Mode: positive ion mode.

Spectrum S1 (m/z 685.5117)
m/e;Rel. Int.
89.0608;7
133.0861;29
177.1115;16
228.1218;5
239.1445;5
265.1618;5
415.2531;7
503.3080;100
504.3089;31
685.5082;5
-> Likely formula C35H72O12 ([M+H]+, ion C35H73O12+). Class: Organooxygen compounds. (p = 0.84). Elutes at 6.9 min.
Peak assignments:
685.5082 C35H73O12+ precursor
503.3080 C22H47O12+
415.2531 C18H39O10+
265.1618 C12H25O6+
239.1445 C17H19O+
177.1115 C8H17O4+
133.0861 C6H13O3+
89.0608 C4H9O2+
Chance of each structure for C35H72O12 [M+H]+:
CCCCCCCCCCCCCOCCOCCOCCOCCOCCOCCOCCOCCOCCOCCOCCO, p=13%
CCCCCCCCCCCC(C)OCCOCCOCCOCCOCCOCCOCCOCCOCCOCCOCCO (in silico), p=8%
not listed, p=79%

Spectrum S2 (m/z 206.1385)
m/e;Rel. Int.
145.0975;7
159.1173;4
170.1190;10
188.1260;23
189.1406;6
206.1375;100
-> Likely formula C9H19NO4 ([M+H]+, ion C9H20NO4+). (p = 0.83). Elutes at 7.0 min.
Peak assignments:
206.1375 C9H20NO4+ precursor
188.1260 C9H18NO3+ (H2O lost)
170.1190 C9H16NO2+ (2 H2O lost)
Chance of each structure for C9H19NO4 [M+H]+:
Dexpanthenol, CC(C)(CO)C(O)C(=O)NCCCO, p=37%
2-propylazepane-3,4,5,6-tetrol, CCCC1NCC(O)C(O)C(O)C1O, p=5%
CCCC(O)C1NC(CO)C(O)C1O, p=4%
not listed, p=54%

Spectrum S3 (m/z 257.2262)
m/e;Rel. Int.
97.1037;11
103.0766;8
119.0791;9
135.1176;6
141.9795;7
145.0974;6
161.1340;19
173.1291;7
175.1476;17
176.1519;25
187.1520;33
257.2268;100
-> Ion formula probably C19H29+. A better scan would help confirm this. Elutes at 7.0 min.

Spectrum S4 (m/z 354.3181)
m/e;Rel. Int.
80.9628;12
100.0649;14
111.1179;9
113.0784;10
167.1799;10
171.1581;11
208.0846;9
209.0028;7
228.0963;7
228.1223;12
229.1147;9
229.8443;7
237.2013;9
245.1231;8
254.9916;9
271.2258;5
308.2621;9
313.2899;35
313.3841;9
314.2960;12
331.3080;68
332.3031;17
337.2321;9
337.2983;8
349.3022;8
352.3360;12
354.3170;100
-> Small ions: 167.1799 C12H23+, 111.1179 C8H15+. Elutes at 7.1 min.

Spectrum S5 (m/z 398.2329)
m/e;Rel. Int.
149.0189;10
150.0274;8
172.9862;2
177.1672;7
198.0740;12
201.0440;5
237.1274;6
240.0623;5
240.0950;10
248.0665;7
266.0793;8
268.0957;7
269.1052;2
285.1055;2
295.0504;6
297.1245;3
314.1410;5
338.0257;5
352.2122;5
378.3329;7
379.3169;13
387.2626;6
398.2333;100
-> Ion formula probably C24H32NO4+. Elutes at 7.2 min.

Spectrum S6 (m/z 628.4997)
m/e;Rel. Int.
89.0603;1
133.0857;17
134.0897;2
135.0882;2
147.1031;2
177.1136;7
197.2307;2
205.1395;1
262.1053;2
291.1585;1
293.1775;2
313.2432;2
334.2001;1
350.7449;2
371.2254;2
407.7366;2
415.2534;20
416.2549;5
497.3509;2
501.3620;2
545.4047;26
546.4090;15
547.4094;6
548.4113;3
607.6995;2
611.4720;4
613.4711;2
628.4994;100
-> Likely formula C32H66O10 ([M+NH4]+, ion C32H70NO10+). (p = 0.75). Elutes at 7.2 min.
Peak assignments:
628.4994 C32H70NO10+ precursor
611.4720 C32H67O10+ (NH3 lost)
415.2534 C18H39O10+
371.2254 C16H35O9+
291.1585 C17H23O4+
177.1136 C8H17O4+
147.1031 C7H15O3+
133.0857 C6H13O3+
89.0603 C4H9O2+
Chance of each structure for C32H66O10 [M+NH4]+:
CCCCCCCCCCCCCCOCCOCCOCCOCCOCCOCCOCCOCCOCCO, p=48%
not listed, p=52%

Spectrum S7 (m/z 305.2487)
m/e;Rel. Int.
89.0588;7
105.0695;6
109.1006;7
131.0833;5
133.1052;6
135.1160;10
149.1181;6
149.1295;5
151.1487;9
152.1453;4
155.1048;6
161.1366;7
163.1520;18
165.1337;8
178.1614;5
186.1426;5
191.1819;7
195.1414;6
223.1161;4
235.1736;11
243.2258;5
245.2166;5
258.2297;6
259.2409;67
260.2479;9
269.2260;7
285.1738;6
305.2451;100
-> Ion formula probably C20H33O2+. (p = 0.84). Elutes at 7.3 min.
Peak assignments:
305.2451 C20H33O2+ precursor
269.2260 C20H29+ (2 H2O lost)
259.2409 C19H31+ (CH2O2 lost)
155.1048 C9H15O2+
151.1487 C11H19+
135.1160 C10H15+
109.1006 C8H13+
105.0695 C8H9+
Chance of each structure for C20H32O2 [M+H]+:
8-Abietenic acid, CC(C)C1CCC2=C(CCC3C(C)(C(=O)O)CCCC23C)C1, p=13%
8(14)-Abietenic acid, CC(C)C1C=C2CCC3C(C)(C(=O)O)CCCC3(C)C2CC1, p=8%
CC1CC2C(C)(C(=O)O)CCCC2(C)C2CCC(C)(C)C=C12, p=4%
not listed, p=75%

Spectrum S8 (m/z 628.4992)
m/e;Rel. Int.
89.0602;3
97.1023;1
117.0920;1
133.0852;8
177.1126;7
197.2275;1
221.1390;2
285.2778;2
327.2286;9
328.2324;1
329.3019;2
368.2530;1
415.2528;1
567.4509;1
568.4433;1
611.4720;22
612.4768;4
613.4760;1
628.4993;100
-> Tentatively CCCCCCCCCCCCCCOCCOCCOCCOCCOCCOCCOCCOCCOCCO or a related isomer (C32H66O10, [M+NH4]+). (p = 0.58). Elutes at 7.3 min.
Peak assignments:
628.4993 C32H70NO10+ precursor
611.4720 C32H67O10+ (NH3 lost)
568.4433 C29H62NO9+ (C3H8O lost)
567.4509 C30H63O9+ (C2H7NO lost)
415.2528 C18H39O10+
329.3019 C20H41O3+
327.2286 C22H31O2+
285.2778 C18H37O2+
221.1390 C10H21O5+
197.2275 C14H29+
177.1126 C8H17O4+
133.0852 C6H13O3+
117.0920 C6H13O2+
97.1023 C7H13+
89.0602 C4H9O2+
Chance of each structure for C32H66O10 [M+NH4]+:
CCCCCCCCCCCCCCOCCOCCOCCOCCOCCOCCOCCOCCOCCO, p=58%
not listed, p=42%

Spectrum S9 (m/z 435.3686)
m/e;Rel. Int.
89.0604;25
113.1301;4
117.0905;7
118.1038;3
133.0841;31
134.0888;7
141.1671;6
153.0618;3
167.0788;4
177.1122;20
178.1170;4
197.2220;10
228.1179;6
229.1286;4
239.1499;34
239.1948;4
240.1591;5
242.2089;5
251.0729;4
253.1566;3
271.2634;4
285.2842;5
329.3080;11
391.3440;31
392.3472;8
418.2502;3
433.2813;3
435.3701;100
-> Likely formula C24H50O6 ([M+H]+, ion C24H51O6+). (p = 0.83). Elutes at 7.4 min.
Peak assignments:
435.3701 C24H51O6+ precursor
391.3440 C22H47O5+ (C2H4O lost)
329.3080 C20H41O3+
271.2634 C17H35O2+
239.1499 C10H23O6+
117.0905 C6H13O2+
Chance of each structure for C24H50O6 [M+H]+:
CCCCCCCCCCCCCCOCCOCCOCCOCCOCCO, p=37%
CCCCCCCCOCCOCCOCCOCCOCCOCCCCCC, p=22%
CCCCCCCOCCOCCOCCOCCOCCOCCCCCCC, p=9%
CCCCCCCCCCOCCOCCOCCOCCOCCOCCCC, p=4%
not listed, p=28%

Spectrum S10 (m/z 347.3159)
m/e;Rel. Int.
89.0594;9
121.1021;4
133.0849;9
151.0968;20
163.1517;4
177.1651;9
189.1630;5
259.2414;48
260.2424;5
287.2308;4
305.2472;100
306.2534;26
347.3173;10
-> Composition C20H43O4+; not identified further. Some main peaks are unassigned, so the spectrum may be mixed. Elutes at 7.4 min.

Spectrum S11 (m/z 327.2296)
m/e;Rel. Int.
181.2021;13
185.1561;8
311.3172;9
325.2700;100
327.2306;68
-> Ion formula probably C20H32NaO2+. Another ion of the same compound would help confirm this. Elutes at 7.5 min.

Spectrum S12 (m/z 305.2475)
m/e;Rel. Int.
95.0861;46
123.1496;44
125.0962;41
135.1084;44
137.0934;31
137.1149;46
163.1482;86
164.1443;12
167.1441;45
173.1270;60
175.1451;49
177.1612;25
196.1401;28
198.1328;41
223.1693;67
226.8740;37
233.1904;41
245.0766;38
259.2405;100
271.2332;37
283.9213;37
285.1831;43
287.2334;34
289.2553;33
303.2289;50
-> Mass differences fit CH2O2 to 259.2405. Ranked ion formulas (unconfirmed): C20H33O2+ (48% of fragment height). Assuming C20H33O2+: assigned ions: 287.2334 C20H31O+, 259.2405 C19H31+, 233.1904 C16H25O+, 223.1693 C14H23O2+, 167.1441 C11H19O+, 163.1482 C12H19+, 125.0962 C8H13O+, 95.0861 C7H11+. Elutes at 7.5 min.

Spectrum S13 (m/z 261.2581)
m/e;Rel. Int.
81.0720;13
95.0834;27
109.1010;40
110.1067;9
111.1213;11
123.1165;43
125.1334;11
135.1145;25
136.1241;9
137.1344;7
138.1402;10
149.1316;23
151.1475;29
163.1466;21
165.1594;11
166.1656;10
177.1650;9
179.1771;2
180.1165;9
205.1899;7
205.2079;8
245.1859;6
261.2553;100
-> Composition C19H33+; not identified further. A better scan would help confirm this. (p = 0.98). Elutes at 7.6 min.
Peak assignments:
261.2553 C19H33+ precursor
179.1771 C13H23+ (C6H10 lost)
177.1650 C13H21+ (C6H12 lost)
163.1466 C12H19+ (C7H14 lost)
151.1475 C11H19+
149.1316 C11H17+
125.1334 C9H17+
123.1165 C9H15+
109.1010 C8H13+

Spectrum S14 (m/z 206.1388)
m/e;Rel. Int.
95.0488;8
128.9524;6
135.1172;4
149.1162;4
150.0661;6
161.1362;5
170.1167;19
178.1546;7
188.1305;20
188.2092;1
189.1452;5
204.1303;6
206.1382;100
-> Ion formula probably C9H20NO4+. Elutes at 7.6 min.

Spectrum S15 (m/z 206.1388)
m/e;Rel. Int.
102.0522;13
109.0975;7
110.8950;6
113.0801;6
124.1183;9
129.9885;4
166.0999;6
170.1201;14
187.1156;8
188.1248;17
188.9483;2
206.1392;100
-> Composition C9H20NO4+; not identified further. A better scan would help confirm this. Elutes at 7.6 min.

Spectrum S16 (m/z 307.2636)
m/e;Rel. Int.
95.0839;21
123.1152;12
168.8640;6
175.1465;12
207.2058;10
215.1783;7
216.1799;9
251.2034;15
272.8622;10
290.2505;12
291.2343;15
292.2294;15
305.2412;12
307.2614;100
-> Composition C20H35O2+; not identified further. A better scan would help confirm this. Elutes at 7.6 min.

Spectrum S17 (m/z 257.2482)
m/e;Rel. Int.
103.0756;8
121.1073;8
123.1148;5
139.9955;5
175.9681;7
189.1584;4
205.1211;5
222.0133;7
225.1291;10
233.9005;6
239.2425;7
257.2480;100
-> Ion formula probably C16H33O2+. A better scan would help confirm this. Elutes at 7.7 min.

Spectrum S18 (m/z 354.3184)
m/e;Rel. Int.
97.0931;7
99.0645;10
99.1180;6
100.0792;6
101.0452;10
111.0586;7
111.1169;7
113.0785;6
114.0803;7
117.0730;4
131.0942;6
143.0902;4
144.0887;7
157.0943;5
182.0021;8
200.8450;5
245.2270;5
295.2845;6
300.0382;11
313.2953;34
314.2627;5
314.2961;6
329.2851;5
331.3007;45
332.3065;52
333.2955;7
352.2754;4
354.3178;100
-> Small ions: 111.1169 C8H15+, 99.1180 C7H15+, 99.0645 C3H7N4+. Elutes at 7.7 min.

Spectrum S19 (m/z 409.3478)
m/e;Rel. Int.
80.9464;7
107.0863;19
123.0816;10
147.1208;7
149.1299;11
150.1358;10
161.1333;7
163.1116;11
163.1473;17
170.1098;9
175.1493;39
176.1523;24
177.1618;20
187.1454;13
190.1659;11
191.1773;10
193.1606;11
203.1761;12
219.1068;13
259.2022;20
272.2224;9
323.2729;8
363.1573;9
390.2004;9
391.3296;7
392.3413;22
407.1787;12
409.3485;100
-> Ion formula probably C29H45O+. A better scan would help confirm this. (p = 0.83). Elutes at 7.7 min.
Peak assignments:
409.3485 C29H45O+ precursor
323.2729 C24H35+ (C5H10O lost)
259.2022 C18H27O+
193.1606 C13H21O+
191.1773 C14H23+
177.1618 C13H21+
175.1493 C13H19+
163.1473 C12H19+
163.1116 C11H15O+
161.1333 C12H17+
123.0816 C8H11O+
107.0863 C8H11+

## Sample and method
Sample origin: Homo sapiens
Mass spectrometer: maXis
Preparation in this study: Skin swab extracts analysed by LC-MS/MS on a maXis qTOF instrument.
Run details: material: skin swab extract
Project: skin swabs
Keywords: skin swabs, lesions
Accession: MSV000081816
